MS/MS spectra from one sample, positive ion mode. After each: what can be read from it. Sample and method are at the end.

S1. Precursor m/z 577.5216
121.0607:4.4 | 123.1233:7.6 | 135.1648:9.3 | 137.1299:6.4 | 149.1352:7.6 | 151.1325:7.4 | 163.1350:4.6 | 165.1599:5.7 | 167.2113:1.7 | 177.2244:1.8 | 221.2569:5.2 | 239.2541:44.2 | 247.2747:22.3 | 265.2903:100.0 = C19H37+ | 297.3014:3.2 | 321.3329:13.0 | 503.5451:14.3 | 521.5139:2.6
-> Ion formula probably C37H69O4+. Observed at 1261 s.

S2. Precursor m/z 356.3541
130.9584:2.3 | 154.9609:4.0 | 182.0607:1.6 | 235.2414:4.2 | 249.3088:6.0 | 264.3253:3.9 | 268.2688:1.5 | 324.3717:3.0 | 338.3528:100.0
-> Ion formula probably C22H46NO2+. Some main peaks are unassigned, so the spectrum may be mixed. Observed at 1286 s.

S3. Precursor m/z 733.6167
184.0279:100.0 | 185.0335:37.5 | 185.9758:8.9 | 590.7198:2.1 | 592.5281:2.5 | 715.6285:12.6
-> Ion formula probably C41H84N2O6P+. The selected precursor is its M+2 isotope peak. Observed at 1236 s.

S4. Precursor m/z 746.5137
95.0861:6.4 = C7H11+ | 97.0654:5.2 = C6H9O+ | 120.9669:43.8 | 121.1020:5.6 = C9H13+ | 135.1178:5.4 = C10H15+ | 145.9988:12.7 = C2H6NNaO3P+ | 164.0095:71.0 = C2H8NNaO4P+ | 184.0746:100.0 | 185.0783:7.1 | 279.2702:24.7 = C19H35O+ | 386.2456:5.7 = C18H38NNaO4P+ | 417.2401:7.6 = C19H39NaO6P+ | 463.2251:33.5 = C23H37NaO6P+ | 583.5126:14.3 = C39H67O3+ (C2H7NNaO4P lost) | 605.4947:63.0 | 623.5052:8.1 | 703.4722:89.0 = C39H69NaO7P+ (C2H5N lost) | 746.5125:10.1 = precursor
-> Ion formula probably C41H74NNaO7P+. Class: Glycerophospholipids. Observed at 1220 s.

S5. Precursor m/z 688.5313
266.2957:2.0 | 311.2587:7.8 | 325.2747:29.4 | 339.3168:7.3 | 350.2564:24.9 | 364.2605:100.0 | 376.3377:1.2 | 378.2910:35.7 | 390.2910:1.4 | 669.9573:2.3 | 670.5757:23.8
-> Ion formula probably C38H75NO7P+. A better scan would help confirm this. Observed at 1271 s.

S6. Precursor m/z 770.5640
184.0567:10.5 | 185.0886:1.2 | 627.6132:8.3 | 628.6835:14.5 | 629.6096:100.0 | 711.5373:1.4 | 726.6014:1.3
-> Ion formula probably C43H79NO8P+. The selected precursor is its M+2 isotope peak. Observed at 1275 s.

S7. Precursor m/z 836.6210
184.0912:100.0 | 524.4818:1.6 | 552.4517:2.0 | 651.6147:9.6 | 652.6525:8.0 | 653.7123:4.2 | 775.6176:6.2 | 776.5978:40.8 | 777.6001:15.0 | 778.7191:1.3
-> Ion formula probably C48H87NO8P+. A better scan would help confirm this. Some main peaks are unassigned, so the spectrum may be mixed. Observed at 1265 s.

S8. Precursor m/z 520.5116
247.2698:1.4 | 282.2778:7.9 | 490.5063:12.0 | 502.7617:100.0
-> Likely inorganic or metal-containing ion. Observed at 1257 s.

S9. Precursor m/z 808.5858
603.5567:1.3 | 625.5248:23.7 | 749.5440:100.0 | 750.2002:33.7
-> Ion formula probably C44H84NNaO8P+. A better scan would help confirm this. Observed at 1254 s.

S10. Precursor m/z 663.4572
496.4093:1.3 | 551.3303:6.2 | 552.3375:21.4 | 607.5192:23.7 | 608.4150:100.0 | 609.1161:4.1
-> Ion formula C42H64O4P+; adduct and structure open. A better scan would help confirm this. Observed at 1291 s.

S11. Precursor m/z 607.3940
383.1430:2.7 | 439.2056:25.6 = C26H32O4P+ (C12H24 lost) | 495.1619:1.1 | 495.2686:100.0 = C30H40O4P+ (C8H16 lost) | 551.3315:24.0 = C34H48O4P+ (C4H8 lost) | 607.3945:1.8 = precursor
-> C38H56O4P+; most likely C38H55O4P as [M+H]+. No structure assigned. Class: Organic phosphoric acids and derivatives. Observed at 1287 s.
Ranked candidates for C38H55O4P [M+H]+: CC(C)(C)c1ccc(OP(=O)(Oc2ccc(C(C)(C)C)cc2C(C)(C)C)Oc2ccc(C(C)(C)C)cc2C(C)(C)C)cc1 (in silico), p=16%; (2-tert-butylphenyl) bis(2,4-ditert-butylphenyl) phosphate, CC(C)(C)c1ccc(OP(=O)(Oc2ccccc2C(C)(C)C)Oc2ccc(C(C)(C)C)cc2C(C)(C)C)c(C(C)(C)C)c1, p=4%; not listed, p=80%

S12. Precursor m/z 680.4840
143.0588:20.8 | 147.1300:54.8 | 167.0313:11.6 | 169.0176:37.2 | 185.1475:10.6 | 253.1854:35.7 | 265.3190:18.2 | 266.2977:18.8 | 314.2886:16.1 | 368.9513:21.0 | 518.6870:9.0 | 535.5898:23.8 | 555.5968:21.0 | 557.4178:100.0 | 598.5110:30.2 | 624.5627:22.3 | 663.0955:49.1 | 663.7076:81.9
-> Ion formula C42H67NO4P+; adduct and structure open. Another ion of the same compound would help confirm this. Some main peaks are unassigned, so the spectrum may be mixed. Observed at 1283 s.

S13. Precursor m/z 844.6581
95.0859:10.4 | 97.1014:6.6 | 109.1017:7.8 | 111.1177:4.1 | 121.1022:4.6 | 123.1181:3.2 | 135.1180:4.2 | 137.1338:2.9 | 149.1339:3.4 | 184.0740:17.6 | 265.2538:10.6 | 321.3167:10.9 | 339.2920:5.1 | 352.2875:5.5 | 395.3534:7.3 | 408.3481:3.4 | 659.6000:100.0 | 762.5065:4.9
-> Small ions: 109.1017 C8H13+, 97.1014 C7H13+, 95.0859 C7H11+. Observed at 1257 s.

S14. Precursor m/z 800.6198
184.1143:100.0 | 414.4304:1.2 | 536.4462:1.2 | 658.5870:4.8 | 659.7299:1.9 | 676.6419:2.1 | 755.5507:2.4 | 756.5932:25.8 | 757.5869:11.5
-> Ion formula probably C45H87NO8P+. Some main peaks are unassigned, so the spectrum may be mixed. Observed at 1299 s.

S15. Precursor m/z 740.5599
93.0705:2.4 | 95.0862:6.5 = C7H11+ | 97.0654:4.9 = C6H9O+ | 97.1018:3.8 | 109.1019:5.2 = C8H13+ | 120.9668:3.4 | 121.1019:5.1 = C9H13+ | 123.1176:3.0 | 135.1178:4.1 = C10H15+ | 146.9828:100.0 = C2H5NaO4P+ | 164.0095:6.1 = C2H8NNaO4P+ | 279.2702:36.1 = C19H35O+ | 535.5121:24.0 = C35H67O3+ | 557.4941:12.2 = C35H66NaO3+ (C5H14NO4P lost) | 577.5229:4.7 = C37H69O4+ (C3H11NNaO3P lost) | 599.5048:5.5 | 681.4877:67.4 = C37H71NaO7P+ (C3H9N lost) | 740.5613:10.0 = precursor
-> C40H80NNaO7P+; most likely C40H80NO7P as [M+Na]+. No structure assigned. Class: Glycerophospholipids. Observed at 1285 s.

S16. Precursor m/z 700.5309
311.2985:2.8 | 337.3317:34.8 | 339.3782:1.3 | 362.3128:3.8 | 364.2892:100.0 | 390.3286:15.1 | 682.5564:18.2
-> Ion formula C39H75NO7P+; adduct and structure open. A better scan would help confirm this. Observed at 1241 s.

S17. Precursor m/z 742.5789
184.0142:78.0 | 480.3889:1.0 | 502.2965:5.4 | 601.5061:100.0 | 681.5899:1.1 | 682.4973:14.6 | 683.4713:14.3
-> Ion formula probably C42H81NO7P+. A better scan would help confirm this. Observed at 1216 s.

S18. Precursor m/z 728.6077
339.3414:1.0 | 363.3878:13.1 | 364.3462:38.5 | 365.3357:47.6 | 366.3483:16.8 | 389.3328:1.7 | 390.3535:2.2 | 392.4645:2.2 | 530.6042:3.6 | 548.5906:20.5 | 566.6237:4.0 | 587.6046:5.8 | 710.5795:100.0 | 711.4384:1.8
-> Ion formula probably C42H82NO8+. A better scan would help confirm this. Some main peaks are unassigned, so the spectrum may be mixed. Observed at 1272 s.

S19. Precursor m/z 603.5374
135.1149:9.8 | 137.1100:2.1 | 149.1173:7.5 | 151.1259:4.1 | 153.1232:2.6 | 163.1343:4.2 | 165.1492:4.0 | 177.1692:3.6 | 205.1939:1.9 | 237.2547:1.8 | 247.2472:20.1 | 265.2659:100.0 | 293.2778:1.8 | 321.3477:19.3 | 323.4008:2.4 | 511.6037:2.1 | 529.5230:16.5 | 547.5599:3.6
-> Ion formula probably C39H71O4+. Some main peaks are unassigned, so the spectrum may be mixed. Observed at 1269 s.

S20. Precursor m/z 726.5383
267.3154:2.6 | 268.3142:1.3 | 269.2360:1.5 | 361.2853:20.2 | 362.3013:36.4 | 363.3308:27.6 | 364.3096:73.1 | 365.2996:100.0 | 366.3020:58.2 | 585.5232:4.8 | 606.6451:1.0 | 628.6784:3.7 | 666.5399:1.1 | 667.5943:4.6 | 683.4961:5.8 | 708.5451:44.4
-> Ion formula probably C41H75NO7P+. The selected precursor is its M+2 isotope peak. Observed at 1220 s.

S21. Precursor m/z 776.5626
184.0006:35.1 = C3H7NO6P+ | 185.0088:7.8 | 186.0706:1.6 | 266.2688:5.8 | 364.2329:100.0 | 413.2814:52.5 | 418.3664:2.5 | 577.5011:2.6 | 635.4301:1.7 | 718.3880:15.4 | 758.5428:18.7
-> A weak lead: PE 40:5, C45H80NO8P, [M+H-H2O]+. Observed at 1262 s.

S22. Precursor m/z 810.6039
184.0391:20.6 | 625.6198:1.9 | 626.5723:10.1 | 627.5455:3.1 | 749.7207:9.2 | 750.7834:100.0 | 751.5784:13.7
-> Ion formula C46H85NO8P+; adduct and structure open. A better scan would help confirm this. Some main peaks are unassigned, so the spectrum may be mixed. Observed at 1250 s.

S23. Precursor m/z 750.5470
184.0609:27.3 = C8H10NO4+ | 185.0804:6.3 | 186.0694:2.1 | 359.2769:32.1 | 364.3425:1.5 | 387.3476:1.6 | 390.3453:1.8 | 392.2954:100.0 = C20H43NO4P+ | 626.5618:4.4 | 732.5367:14.4 = C43H75NO6P+ (H2O lost)
-> Ion formula probably C43H77NO7P+. Class: Glycerophospholipids. Observed at 1261 s.

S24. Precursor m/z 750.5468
361.3091:18.5 | 364.3024:100.0 = C26H38N+ | 365.0624:1.1 | 387.3442:54.9 | 390.3146:68.7 = C21H45NO3P+ | 510.3900:1.2 | 609.4795:3.2 | 731.9559:1.6 | 732.6003:22.6
-> Ion formula probably C43H77NO7P+. A better scan would help confirm this. Observed at 1232 s.

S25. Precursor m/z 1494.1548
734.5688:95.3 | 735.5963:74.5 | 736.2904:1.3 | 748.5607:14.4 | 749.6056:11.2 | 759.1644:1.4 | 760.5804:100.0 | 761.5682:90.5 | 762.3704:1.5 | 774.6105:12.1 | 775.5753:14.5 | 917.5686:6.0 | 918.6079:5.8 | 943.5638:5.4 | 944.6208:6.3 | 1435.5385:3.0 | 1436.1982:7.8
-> Ion formula probably C80H164N2NaO16P2+. Another ion of the same compound would help confirm this. Some main peaks are unassigned, so the spectrum may be mixed. Observed at 1229 s.

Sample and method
Sample origin: Homo sapiens
MS platform: LTQ Orbitrap Velos
This injection: time: 48 h; treatment: viral protein orf7b plasmid; strain: HEK293T; material: cells
Data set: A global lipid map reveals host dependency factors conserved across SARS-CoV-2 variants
